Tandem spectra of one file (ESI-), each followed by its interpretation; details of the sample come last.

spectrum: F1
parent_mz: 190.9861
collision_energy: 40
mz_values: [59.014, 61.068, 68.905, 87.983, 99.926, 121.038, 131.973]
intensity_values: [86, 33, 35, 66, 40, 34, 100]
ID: Likely inorganic or metal-containing ion. (p = 0.80). Observed at 7.7 min.

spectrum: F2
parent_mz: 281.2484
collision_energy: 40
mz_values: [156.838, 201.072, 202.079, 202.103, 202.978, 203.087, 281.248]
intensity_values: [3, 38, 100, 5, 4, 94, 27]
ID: The ion is C18H33O2-. Some main peaks are unassigned, so the spectrum may be mixed. Observed at 7.7 min.

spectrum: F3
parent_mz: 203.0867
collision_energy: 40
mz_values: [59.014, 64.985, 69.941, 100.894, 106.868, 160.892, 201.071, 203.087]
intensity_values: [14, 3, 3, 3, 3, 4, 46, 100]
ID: Best ion formula, uncertain: C16H11-. A better scan would help confirm this. Observed at 7.7 min.

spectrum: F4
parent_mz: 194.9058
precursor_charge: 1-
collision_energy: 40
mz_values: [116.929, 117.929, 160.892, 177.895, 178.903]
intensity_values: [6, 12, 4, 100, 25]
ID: Likely inorganic or metal-containing ion. (p = 0.80). Observed at 7.7 min.

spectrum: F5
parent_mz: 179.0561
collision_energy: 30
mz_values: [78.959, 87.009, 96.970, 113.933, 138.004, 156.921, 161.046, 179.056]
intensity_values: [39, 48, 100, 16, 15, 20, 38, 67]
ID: Best ion formula, uncertain: C6H11O6-. A better scan would help confirm this. The spectrum may be mixed. Observed at 7.7 min.

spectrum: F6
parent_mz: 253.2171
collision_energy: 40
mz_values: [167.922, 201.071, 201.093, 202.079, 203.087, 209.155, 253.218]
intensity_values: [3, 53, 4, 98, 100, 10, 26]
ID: C16H29O2-; most likely C16H30O2 as [M-H]-. No structure assigned. Some main peaks are unassigned, so the spectrum may be mixed. Observed at 7.7 min.

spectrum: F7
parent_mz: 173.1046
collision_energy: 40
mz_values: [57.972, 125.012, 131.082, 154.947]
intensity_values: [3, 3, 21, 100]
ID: Best ion formula, uncertain: C6H13N4O2-. Some main peaks are unassigned, so the spectrum may be mixed. The spectrum may be mixed. Observed at 7.7 min.

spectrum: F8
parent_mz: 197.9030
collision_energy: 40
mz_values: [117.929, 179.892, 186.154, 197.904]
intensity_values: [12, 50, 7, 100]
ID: Likely inorganic or metal-containing ion. A better scan would help confirm this. (p = 0.78). Observed at 7.7 min.

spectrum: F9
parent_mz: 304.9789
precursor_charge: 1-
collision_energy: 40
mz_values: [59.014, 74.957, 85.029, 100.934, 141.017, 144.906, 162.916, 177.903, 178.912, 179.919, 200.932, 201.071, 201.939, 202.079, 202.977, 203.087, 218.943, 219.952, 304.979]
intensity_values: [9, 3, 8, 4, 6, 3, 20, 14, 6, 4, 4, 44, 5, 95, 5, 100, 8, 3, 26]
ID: Not annotated. Observed at 7.7 min.

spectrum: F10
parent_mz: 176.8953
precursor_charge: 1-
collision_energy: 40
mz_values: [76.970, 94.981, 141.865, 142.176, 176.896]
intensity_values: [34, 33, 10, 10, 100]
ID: Likely inorganic or metal-containing ion. (p = 0.65). Observed at 7.7 min.

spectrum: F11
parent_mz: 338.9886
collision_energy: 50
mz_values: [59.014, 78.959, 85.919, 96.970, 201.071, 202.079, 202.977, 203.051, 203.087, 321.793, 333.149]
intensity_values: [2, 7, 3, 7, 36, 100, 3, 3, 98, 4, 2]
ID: Best ion formula, uncertain: C6H13O12P2-. Some main peaks are unassigned, so the spectrum may be mixed. The spectrum may be mixed. Observed at 7.7 min.

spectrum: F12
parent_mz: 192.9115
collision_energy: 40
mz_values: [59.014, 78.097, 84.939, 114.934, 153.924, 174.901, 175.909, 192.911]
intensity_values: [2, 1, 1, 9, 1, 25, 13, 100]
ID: Likely inorganic or metal-containing ion. (p = 0.80). Observed at 7.7 min.

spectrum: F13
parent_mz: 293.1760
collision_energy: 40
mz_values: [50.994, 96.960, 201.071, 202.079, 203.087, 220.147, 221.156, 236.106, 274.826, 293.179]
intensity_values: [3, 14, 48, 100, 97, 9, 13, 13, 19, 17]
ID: Best ion formula, uncertain: C17H25O4-. Some main peaks are unassigned, so the spectrum may be mixed. The spectrum may be mixed. Observed at 7.7 min.

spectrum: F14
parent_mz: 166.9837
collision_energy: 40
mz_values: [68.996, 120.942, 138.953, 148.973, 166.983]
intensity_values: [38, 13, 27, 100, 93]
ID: Likely inorganic or metal-containing ion. (p = 0.65). Observed at 7.7 min.

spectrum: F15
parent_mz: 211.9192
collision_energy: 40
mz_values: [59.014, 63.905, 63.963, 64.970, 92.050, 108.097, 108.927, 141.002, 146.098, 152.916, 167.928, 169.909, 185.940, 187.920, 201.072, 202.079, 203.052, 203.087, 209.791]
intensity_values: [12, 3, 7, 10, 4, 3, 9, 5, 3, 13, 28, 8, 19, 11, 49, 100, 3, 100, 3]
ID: Likely inorganic or metal-containing ion. (p = 0.80) The spectrum may be mixed. Observed at 7.7 min.

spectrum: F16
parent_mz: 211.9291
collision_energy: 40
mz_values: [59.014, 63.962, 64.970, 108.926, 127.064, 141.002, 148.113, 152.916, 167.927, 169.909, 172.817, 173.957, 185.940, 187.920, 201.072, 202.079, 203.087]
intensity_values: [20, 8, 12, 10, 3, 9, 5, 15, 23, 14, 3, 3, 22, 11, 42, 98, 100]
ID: Not annotated. The spectrum may be mixed. Observed at 7.7 min.

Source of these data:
Acquired on: Thermo Orbitrap Exploris 120
Run details: run type: pooled QC; material: Colon; chromatography: HILIC; Atlantis Premier BEH Z-HILIC Column (2.1 × 100 mm, 1.7 μm)
Data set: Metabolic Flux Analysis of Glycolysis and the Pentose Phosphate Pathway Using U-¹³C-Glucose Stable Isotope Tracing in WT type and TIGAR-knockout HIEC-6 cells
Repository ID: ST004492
